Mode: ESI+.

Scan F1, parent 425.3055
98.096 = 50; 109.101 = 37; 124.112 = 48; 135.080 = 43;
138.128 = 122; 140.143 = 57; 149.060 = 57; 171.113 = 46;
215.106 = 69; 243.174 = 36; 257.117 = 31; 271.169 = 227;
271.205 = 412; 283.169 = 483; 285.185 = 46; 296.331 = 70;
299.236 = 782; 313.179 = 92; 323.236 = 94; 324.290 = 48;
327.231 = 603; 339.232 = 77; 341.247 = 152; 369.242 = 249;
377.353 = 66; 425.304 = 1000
Mass differences fit C4H8 to 369.242. Low-mass fragments fit 140.143 C9H18N+, 138.128 C9H16N+, 124.112 C8H14N+, 98.096 C6H12N+. Formula: undetermined. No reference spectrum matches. tR 31.0 min.

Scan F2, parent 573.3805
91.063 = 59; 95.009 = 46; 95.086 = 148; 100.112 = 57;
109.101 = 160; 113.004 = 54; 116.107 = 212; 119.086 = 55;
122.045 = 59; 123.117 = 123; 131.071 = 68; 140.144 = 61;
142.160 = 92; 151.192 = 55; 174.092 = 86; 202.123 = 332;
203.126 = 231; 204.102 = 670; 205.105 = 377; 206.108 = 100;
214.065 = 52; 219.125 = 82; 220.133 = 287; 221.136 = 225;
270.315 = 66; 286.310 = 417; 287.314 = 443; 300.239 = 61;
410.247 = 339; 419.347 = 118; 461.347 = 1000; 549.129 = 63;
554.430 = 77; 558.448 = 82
Low-mass fragments fit 142.160 C9H20N+, 140.144 C9H18N+, 123.117 C9H15+, 119.086 C9H11+, 109.101 C8H13+, 100.112 C6H14N+, 95.086 C7H11+. Formula: undetermined. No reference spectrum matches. tR 31.2 min.

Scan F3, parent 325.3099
93.070 = 123 (C7H9+); 95.086 = 694 (C7H11+); 97.064 = 226 (C6H9O+); 97.101 = 1000 (C7H13+);
99.081 = 163 (C6H11O+); 109.101 = 815 (C8H13+); 111.079 = 148 (C7H11O+); 111.091 = 189;
111.117 = 623 (C8H15+); 121.101 = 290 (C9H13+); 123.117 = 777 (C9H15+); 125.096 = 140 (C8H13O+);
125.132 = 186 (C9H17+); 135.081 = 193; 135.116 = 270 (C10H15+); 137.132 = 354 (C10H17+);
139.112 = 104 (C9H15O+); 149.132 = 228 (C11H17+); 151.148 = 179 (C11H19+); 151.887 = 108;
153.127 = 109 (C10H17O+); 163.147 = 201 (C12H19+); 165.164 = 205 (C12H21+); 167.143 = 159 (C11H19O+);
177.162 = 132; 181.169 = 320; 209.189 = 111 (C14H25O+); 241.148 = 132;
245.063 = 105; 261.976 = 103; 269.189 = 472; 280.300 = 131;
282.316 = 293; 289.290 = 209 (C21H37+); 293.294 = 387; 307.297 = 457 (C21H39O+)
Ion C21H41O2+, likely [M+H]+ of C21H40O2; structure open. Confidence 0.83. tR 31.2 min.

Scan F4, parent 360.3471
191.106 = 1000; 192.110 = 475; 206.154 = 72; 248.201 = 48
Tentative composition C21H46NO3+. tR 31.2 min.

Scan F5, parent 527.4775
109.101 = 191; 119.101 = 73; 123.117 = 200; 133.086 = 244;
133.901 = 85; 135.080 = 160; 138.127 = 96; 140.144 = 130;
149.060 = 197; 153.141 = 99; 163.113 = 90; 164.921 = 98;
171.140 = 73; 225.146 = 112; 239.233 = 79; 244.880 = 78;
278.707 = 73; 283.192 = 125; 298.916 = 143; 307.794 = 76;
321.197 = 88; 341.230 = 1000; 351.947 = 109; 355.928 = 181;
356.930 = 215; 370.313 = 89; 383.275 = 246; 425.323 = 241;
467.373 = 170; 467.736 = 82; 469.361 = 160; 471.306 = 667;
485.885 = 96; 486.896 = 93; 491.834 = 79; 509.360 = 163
Low-mass fragments fit 140.144 C9H18N+, 123.117 C9H15+, 109.101 C8H13+. Formula: undetermined. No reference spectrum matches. tR 31.2 min.

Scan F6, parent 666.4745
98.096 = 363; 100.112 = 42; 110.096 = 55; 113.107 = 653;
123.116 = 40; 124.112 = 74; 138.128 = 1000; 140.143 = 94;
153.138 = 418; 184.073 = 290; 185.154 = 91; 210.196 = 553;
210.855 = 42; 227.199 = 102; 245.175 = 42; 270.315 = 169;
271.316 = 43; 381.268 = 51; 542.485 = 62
Low-mass fragments fit 153.138 C9H17N2+, 140.143 C9H18N+, 138.128 C9H16N+, 124.112 C8H14N+, 113.107 C6H13N2+, 110.096 C7H12N+, 98.096 C6H12N+. Formula: undetermined. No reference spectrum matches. tR 31.3 min.

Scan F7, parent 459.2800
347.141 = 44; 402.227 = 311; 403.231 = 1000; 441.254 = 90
Ranked ion formulas (unconfirmed): C20H43O11+, score 0.13. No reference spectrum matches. tR 31.3 min.

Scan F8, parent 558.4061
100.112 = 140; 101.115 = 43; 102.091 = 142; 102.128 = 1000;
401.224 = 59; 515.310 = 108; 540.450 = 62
Low-mass fragments fit 102.128 C6H16N+, 100.112 C6H14N+. Formula: undetermined. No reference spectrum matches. tR 31.4 min.

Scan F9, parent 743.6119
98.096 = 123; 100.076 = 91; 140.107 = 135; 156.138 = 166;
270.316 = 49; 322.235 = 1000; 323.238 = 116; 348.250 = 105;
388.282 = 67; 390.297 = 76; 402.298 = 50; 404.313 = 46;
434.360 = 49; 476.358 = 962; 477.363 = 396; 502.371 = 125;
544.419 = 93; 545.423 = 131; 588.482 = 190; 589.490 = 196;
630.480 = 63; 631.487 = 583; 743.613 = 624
Low-mass fragments fit 98.096 C6H12N+. Ranked ion formulas (unconfirmed): C42H83N2O8+, score 0.14. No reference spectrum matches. tR 31.5 min.

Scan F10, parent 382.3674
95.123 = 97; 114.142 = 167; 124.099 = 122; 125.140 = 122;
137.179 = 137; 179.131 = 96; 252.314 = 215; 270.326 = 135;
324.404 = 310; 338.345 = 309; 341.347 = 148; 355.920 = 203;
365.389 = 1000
The ion is C24H48NO2+. A better scan would help confirm this. Some main peaks are unassigned, so the spectrum may be mixed. tR 31.8 min.

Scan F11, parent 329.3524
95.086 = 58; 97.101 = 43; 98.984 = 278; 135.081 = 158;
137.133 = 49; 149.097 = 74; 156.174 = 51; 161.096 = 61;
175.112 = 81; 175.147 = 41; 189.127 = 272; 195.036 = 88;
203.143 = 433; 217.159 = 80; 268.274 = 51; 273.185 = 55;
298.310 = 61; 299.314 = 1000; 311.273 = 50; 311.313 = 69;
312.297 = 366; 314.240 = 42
Low-mass fragments fit 156.174 C10H22N+, 95.086 C7H11+. Formula: undetermined. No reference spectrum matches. tR 31.8 min.

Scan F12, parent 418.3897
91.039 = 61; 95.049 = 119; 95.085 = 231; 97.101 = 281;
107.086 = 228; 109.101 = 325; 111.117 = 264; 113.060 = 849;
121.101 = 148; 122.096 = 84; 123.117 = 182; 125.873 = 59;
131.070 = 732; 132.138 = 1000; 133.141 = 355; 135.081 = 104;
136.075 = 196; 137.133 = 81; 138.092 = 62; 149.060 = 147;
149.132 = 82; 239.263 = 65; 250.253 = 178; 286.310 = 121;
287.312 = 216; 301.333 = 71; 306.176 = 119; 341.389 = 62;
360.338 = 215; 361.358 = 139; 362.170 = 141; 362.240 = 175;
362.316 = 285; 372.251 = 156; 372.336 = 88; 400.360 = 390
Low-mass fragments fit 137.133 C10H17+, 132.138 C7H18NO+, 123.117 C9H15+, 121.101 C9H13+, 111.117 C8H15+, 109.101 C8H13+, 107.086 C8H11+, 97.101 C7H13+, 95.085 C7H11+, 91.039 C3H7O3+. Ranked ion formulas (unconfirmed): C24H52NO4+, score 0.17. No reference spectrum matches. tR 31.9 min.

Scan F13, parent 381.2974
97.101 = 16 (C7H13+); 109.101 = 23 (C8H13+); 111.117 = 18 (C8H15+); 121.101 = 6 (C9H13+);
123.117 = 41 (C9H15+); 125.133 = 6 (C9H17+); 135.117 = 8 (C10H15+); 137.132 = 16 (C10H17+);
149.059 = 5; 151.148 = 8 (C11H19+); 165.164 = 6 (C12H21+); 189.127 = 8;
309.326 = 20; 319.311 = 32; 335.332 = 7; 338.377 = 18;
339.382 = 8; 349.357 = 26; 352.355 = 7; 363.323 = 8;
381.297 = 1000 (C21H42NaO4+ precursor)
Tentative composition C21H42NaO4+. Confidence 0.78. tR 32.1 min.

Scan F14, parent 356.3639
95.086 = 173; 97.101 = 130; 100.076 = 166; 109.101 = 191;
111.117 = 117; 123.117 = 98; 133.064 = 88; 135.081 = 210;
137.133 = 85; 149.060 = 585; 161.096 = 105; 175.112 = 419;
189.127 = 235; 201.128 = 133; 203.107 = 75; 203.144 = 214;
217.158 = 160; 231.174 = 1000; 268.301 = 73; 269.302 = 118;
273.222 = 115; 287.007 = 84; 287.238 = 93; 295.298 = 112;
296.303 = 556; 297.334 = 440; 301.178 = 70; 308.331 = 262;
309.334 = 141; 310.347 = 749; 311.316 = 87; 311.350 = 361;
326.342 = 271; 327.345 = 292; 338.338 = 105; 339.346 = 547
Low-mass fragments fit 137.133 C10H17+, 123.117 C9H15+, 111.117 C8H15+, 109.101 C8H13+, 97.101 C7H13+, 95.086 C7H11+. Formula: undetermined. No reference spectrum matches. tR 32.2 min.

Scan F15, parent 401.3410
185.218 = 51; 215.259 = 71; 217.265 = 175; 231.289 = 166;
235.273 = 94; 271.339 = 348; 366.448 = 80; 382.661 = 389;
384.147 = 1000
The ion is C27H45O2+. A better scan would help confirm this. Some main peaks are unassigned, so the spectrum may be mixed. tR 32.3 min.

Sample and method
Sample origin: Homo sapiens
Instrument: LTQ Orbitrap Velos
Treatment: mock infection
Time: 36 h
Method: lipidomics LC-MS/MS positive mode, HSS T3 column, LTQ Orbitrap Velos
Material: primary human airway epithelial cells
Dataset: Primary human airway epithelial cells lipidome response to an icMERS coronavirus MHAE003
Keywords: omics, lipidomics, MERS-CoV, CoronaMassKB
